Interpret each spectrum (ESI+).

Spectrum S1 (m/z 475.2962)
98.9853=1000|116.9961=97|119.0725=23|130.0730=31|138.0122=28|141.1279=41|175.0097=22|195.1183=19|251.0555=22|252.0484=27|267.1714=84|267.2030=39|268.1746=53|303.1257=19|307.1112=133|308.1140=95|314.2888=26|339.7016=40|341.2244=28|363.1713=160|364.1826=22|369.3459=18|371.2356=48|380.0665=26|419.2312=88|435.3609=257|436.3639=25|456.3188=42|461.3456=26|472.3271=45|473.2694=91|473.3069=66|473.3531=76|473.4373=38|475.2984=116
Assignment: Tentative composition C28H44O4P+. A better scan would help confirm this. Estimated probability 0.82. Retention time: 9.1 min.

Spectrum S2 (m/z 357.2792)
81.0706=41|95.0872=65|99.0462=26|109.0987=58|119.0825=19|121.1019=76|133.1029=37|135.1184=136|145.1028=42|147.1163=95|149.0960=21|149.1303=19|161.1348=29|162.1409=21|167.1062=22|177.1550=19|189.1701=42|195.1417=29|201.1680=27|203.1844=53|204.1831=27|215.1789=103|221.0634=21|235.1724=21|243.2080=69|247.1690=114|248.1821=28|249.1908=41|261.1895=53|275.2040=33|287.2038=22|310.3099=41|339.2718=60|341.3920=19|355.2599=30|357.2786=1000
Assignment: Mass differences fit H2O to 339.2718. Composition C24H37O2+; not identified further. Retention time: 8.9 min.

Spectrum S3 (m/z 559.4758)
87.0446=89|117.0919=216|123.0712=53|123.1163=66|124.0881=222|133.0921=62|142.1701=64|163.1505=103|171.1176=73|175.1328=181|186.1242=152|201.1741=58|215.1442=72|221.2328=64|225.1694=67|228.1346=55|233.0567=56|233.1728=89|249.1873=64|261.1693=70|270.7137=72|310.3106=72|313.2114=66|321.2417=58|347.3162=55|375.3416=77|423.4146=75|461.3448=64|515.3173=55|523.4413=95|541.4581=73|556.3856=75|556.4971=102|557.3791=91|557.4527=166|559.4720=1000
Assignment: Tentative composition C36H63O4+. A better scan would help confirm this. Retention time: 9.0 min.

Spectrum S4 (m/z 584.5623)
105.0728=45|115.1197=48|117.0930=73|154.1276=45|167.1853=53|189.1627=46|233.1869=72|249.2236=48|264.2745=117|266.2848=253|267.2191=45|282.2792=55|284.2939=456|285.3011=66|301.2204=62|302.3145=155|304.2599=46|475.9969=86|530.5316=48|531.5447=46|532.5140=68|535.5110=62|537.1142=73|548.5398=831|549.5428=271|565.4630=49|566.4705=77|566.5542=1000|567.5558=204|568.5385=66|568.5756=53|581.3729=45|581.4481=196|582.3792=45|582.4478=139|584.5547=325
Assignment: Mass differences fit H2O to 566.5542. A weak lead: Cer 36:0;O3, C36H73NO4, [M+H]+. A better scan would help confirm this. Estimated probability 0.54. Retention time: 9.0 min.

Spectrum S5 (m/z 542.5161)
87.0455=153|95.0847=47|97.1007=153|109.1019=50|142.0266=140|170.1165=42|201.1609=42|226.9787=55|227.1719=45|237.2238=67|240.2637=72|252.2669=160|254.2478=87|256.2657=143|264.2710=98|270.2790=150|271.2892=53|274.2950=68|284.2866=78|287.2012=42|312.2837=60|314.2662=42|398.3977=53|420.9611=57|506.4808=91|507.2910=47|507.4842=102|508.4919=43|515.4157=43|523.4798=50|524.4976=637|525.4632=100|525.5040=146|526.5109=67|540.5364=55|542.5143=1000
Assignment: Composition C33H68NO4+; not identified further. A better scan would help confirm this. Retention time: 9.1 min.

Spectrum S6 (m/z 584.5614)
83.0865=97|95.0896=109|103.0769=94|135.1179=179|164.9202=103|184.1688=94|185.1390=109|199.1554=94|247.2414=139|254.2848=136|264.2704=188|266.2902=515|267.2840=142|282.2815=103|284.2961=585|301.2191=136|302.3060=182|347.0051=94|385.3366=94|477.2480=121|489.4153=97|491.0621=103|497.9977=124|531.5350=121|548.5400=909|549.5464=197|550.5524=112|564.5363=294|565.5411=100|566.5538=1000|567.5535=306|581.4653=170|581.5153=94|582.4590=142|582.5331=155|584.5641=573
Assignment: Mass differences fit H2O to 566.5538, 2 H2O to 548.5400. Main product ions: 566.5538 C36H72NO3+, 548.5400 C36H70NO2+, 302.3060 C18H40NO2+, 284.2961 C18H38NO+, 264.2704 C18H34N+, 135.1179 C10H15+. A weak lead: Cer 36:0;O3, C36H73NO4, [M+H]+. Estimated probability 0.58. Retention time: 9.0 min.

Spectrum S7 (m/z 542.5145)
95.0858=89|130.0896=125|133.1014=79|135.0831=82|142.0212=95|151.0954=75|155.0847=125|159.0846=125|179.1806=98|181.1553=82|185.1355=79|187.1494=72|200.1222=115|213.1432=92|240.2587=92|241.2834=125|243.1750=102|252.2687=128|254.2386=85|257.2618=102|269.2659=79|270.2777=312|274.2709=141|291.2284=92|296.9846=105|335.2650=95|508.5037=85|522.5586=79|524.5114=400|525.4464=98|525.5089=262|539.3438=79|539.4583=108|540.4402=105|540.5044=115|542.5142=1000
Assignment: Fragment formulas: 252.2687 C17H34N+, 179.1806 C13H23+. Tentative composition C33H68NO4+. Retention time: 9.0 min.

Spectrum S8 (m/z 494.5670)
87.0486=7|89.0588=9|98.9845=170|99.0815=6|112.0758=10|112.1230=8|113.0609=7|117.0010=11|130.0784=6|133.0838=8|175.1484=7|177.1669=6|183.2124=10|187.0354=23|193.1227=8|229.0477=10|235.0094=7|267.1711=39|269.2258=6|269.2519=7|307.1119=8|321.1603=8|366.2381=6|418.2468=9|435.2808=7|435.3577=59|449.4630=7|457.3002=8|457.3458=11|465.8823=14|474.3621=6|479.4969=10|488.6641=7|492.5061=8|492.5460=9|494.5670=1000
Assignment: Tentative composition C34H72N+. Retention time: 9.1 min.

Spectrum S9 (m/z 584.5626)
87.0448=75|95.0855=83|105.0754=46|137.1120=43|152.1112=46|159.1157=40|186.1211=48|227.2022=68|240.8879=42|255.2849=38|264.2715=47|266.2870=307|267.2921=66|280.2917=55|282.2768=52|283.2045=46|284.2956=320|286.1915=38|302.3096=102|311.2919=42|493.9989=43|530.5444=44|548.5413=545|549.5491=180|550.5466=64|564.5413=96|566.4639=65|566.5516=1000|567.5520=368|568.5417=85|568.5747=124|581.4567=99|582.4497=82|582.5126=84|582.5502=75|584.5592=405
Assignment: Mass differences fit 2 H2O to 548.5413. A weak lead: Cer 36:0;O3, C36H73NO4, [M+H]+. Estimated probability 0.89. Retention time: 9.0 min.

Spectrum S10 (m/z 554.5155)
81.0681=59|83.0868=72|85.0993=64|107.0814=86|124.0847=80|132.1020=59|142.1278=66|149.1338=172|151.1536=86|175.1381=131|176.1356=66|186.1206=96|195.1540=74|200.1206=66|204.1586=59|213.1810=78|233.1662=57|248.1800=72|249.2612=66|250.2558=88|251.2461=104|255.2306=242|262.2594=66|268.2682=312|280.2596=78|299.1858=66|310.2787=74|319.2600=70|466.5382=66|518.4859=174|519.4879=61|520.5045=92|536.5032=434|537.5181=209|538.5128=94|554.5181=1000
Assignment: Fragment formulas: 466.5382 C32H68N+, 250.2558 C17H32N+, 149.1338 C11H17+, 83.0868 C6H11+. Composition C34H68NO4+; not identified further. Retention time: 9.1 min.

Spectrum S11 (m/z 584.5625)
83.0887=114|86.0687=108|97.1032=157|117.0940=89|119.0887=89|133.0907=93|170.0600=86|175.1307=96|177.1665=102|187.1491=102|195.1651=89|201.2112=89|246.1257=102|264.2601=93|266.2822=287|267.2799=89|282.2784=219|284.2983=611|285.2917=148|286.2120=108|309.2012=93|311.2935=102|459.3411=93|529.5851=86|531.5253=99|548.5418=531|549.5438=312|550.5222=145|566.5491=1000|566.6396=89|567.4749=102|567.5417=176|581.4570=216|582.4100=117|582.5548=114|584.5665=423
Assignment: Mass differences fit 2 H2O to 548.5418. Composition C36H74NO4+; not identified further. A better scan would help confirm this. Retention time: 9.0 min.

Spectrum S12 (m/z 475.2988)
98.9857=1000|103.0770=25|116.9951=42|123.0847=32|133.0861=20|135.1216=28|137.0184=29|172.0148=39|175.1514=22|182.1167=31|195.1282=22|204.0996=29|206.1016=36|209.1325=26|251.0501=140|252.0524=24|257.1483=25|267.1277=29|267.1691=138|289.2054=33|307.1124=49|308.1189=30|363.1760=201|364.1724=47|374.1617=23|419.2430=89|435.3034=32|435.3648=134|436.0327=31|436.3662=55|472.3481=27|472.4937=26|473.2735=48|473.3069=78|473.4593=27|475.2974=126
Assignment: Tentative composition C28H44O4P+. A better scan would help confirm this. Estimated probability 0.88. Retention time: 9.0 min.
Candidates for C28H43O4P [M+H]+, with the chance of each: 0.12 CC(C)(C)CC(C)(C)c1ccc(OP(=O)(O)Oc2ccc(C(C)(C)CC(C)(C)C)cc2)cc1 | 0.04 bis(2,4-ditert-butylphenyl) hydrogen phosphate, CC(C)(C)c1ccc(OP(=O)(O)Oc2ccc(C(C)(C)C)cc2C(C)(C)C)c(C(C)(C)C)c1 | 0.84 other

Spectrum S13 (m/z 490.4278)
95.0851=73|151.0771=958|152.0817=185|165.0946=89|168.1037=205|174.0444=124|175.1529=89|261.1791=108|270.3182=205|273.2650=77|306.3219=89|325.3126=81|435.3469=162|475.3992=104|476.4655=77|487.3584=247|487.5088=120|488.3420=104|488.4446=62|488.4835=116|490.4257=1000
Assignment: C31H56NO3+; most likely C31H55NO3 as [M+H]+. No structure assigned. Estimated probability 0.81. Retention time: 9.0 min.

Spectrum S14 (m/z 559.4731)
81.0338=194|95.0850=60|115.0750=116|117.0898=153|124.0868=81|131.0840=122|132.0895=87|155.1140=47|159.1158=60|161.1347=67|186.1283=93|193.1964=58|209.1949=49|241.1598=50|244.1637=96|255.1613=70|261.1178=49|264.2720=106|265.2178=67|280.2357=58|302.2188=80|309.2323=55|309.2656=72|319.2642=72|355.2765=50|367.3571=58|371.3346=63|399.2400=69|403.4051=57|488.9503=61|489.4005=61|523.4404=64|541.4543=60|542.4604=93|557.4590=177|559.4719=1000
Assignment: Tentative composition C36H63O4+. A better scan would help confirm this. Retention time: 9.0 min.

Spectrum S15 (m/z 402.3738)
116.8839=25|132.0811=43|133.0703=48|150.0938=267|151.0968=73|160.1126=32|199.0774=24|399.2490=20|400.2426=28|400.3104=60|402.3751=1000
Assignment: Tentative composition C27H48NO+. A better scan would help confirm this. Retention time: 9.1 min.

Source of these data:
Organism or sample type: Homo sapiens
Mass spectrometer: maXis
Study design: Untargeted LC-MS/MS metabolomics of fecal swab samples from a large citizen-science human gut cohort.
Material: feces
Extract: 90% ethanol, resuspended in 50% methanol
Dataset: AmericanGut3K dataset
Tags: Fecal
